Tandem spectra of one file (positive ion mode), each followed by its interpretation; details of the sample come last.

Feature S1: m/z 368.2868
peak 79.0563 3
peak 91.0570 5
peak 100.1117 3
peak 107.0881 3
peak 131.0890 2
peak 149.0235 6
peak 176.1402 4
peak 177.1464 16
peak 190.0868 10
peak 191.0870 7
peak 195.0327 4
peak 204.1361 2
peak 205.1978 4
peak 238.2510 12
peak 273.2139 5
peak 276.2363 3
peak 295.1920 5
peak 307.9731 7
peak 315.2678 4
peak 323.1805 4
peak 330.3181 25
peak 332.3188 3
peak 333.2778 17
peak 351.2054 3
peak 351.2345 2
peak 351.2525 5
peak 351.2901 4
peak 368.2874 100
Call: By mass alone: 100.1117 C6H14N+. RT 83 s.

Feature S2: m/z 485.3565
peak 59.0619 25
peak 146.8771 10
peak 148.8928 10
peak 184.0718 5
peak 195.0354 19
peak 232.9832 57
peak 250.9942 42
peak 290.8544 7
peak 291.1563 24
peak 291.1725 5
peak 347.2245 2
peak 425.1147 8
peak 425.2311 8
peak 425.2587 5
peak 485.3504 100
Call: Ion formula probably C26H49N2O6+. Another ion of the same compound would help confirm this. RT 77 s.

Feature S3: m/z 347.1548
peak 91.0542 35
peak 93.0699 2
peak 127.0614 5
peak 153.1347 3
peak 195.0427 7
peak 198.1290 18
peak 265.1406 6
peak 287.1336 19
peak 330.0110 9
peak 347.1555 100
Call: Mass differences fit C2H4O2 to 287.1336. By mass alone: 93.0699 C7H9+, 91.0542 C7H7+. Possible markers: 91.0542 (benzyl or tropylium). RT 62 s.

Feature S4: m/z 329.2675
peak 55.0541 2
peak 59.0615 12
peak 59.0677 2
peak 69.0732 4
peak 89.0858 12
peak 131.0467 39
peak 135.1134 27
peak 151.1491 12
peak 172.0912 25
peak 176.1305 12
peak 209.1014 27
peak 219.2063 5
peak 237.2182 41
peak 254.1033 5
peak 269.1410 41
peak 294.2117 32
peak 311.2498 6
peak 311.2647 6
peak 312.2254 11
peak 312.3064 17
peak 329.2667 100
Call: By mass alone: 151.1491 C11H19+, 59.0615 C2H7N2+, 55.0541 C4H7+. RT 67 s.

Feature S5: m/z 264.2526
peak 57.0727 18
peak 71.0874 17
peak 85.1018 15 [C6H13+ loss of C8H21NO3]
peak 89.0588 11
peak 102.9671 12
peak 107.0706 25 [C4H11O3+ loss of C10H23N]
peak 141.1642 7 [C10H21+ loss of C4H13NO3]
peak 144.0556 4
peak 162.9879 6
peak 163.0239 4
peak 247.2257 100 [C14H31O3+ loss of NH3]
peak 264.2505 17 [precursor]
Call: Ion formula probably C14H34NO3+. Another ion of the same compound would help confirm this. Confidence 0.62. RT 69 s.

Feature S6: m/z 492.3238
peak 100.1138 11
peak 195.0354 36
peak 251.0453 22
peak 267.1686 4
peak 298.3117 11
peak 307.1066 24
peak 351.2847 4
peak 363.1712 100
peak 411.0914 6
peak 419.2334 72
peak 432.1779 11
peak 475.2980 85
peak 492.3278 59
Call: Mass differences fit NH3 to 475.2980. Tentative formulas, best first: C27H46N3O3S+ (score 0.71, explains 67%). Assuming C27H46N3O3S+: assigned ions: 475.2980 C27H43N2O3S+, 419.2334 C23H35N2O3S+, 363.1712 C19H27N2O3S+, 351.2847 C21H39N2S+, 298.3117 C19H40NO+, 267.1686 C14H23N2O3+. RT 91 s.

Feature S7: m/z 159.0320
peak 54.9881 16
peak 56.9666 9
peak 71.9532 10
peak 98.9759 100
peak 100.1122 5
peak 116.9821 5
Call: Reads as inorganic or metal-containing ion. Confidence 0.80. RT 64 s.

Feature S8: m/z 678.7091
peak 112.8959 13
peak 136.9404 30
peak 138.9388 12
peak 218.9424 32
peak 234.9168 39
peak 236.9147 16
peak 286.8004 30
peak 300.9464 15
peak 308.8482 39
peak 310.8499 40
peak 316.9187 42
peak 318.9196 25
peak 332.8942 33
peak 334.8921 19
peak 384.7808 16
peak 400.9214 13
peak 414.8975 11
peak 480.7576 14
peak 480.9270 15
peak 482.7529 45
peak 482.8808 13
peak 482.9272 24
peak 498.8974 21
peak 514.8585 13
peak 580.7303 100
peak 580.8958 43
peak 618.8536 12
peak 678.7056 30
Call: Reads as inorganic or metal-containing ion. Confidence 0.80. RT 26 s.

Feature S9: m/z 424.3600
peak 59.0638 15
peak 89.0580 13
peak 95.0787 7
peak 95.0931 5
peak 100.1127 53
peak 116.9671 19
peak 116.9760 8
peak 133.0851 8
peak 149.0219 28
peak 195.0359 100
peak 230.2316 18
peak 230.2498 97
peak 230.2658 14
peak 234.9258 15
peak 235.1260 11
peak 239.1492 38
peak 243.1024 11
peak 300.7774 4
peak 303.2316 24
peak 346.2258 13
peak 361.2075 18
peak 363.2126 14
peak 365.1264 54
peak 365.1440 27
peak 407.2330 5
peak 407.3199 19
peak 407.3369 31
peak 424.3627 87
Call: Ion formula probably C22H50NO6+. RT 62 s.

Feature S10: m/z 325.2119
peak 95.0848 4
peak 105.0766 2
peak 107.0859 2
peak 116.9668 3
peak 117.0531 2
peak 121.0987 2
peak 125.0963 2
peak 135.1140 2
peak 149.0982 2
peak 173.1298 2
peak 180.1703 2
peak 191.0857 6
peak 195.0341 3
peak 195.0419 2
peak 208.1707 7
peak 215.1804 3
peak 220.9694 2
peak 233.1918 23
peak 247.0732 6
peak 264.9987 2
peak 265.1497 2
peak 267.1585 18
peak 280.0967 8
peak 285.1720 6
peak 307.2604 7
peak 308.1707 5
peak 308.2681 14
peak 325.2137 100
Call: By mass alone: 107.0859 C8H11+. RT 87 s.

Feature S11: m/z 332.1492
peak 105.0344 11 [C7H5O+ benzoyl]
peak 149.0598 100 [C9H9O2+ loss of C9H13NO3]
peak 315.1221 11 [C18H19O5+ loss of NH3]
Call: Likely Diethylene glycol dibenzoate, O=C(OCCOCCOC(=O)c1ccccc1)c1ccccc1 (C18H18O5, [M+NH4]+). Confidence 0.87. RT 43 s.
Ranked candidates for C18H18O5 [M+NH4]+: Diethylene glycol dibenzoate, O=C(OCCOCCOC(=O)c1ccccc1)c1ccccc1, p=87%; something else, p=13%

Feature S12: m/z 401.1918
peak 272.1580 5
peak 289.0675 8 [C13H14NaO6+ loss of C8H16]
peak 341.1766 89 [C21H25O4+ loss of H5NaO2]
peak 384.2761 10
peak 401.1917 100 [precursor]
Call: Likely formula C21H30O6 ([M+Na]+, ion C21H30NaO6+). Confidence 0.81. RT 85 s.
Ranked candidates for C21H30O6 [M+Na]+: 6-beta-Hydroxycortisol, CC12CCC(=O)C=C1C(O)CC1C2C(O)CC2(C)C1CCC2(O)C(=O)CO, p=13%; something else, p=87%

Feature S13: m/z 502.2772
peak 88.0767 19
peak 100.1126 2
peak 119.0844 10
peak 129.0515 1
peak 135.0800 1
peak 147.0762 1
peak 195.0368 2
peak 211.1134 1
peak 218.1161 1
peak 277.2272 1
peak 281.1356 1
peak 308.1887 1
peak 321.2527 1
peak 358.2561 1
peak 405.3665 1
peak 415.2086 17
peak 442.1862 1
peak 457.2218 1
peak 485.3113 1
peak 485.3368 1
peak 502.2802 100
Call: By mass alone: 100.1126 C6H14N+, 88.0767 C4H10NO+. RT 47 s.

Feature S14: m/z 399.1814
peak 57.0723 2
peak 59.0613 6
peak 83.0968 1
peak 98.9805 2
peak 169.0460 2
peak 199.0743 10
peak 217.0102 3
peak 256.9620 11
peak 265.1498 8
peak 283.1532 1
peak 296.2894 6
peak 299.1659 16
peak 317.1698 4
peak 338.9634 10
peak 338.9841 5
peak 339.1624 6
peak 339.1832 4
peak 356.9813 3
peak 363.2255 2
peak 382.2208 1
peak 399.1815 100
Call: Mass differences fit C2H4O2 to 339.1624. By mass alone: 59.0613 C2H7N2+. RT 92 s.

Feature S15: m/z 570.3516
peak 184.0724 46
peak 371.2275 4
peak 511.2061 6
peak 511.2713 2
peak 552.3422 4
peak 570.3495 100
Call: Tentative formulas, best first: C30H53NO7P+ (score 0.75, explains 59%); C32H48N3O6+ (score 0.15, explains 57%). If right, neutral C30H52NO7P, [M+H]+. Assuming C30H53NO7P+: fragments: 552.3422 C30H51NO6P+, 184.0724 C5H15NO4P+. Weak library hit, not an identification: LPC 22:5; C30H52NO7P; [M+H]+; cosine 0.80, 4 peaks. RT 94 s.

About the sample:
Organism: Homo sapiens
Strain: Huh-7
Material: cultured liver cells
Method: positive mode QTOF
Study: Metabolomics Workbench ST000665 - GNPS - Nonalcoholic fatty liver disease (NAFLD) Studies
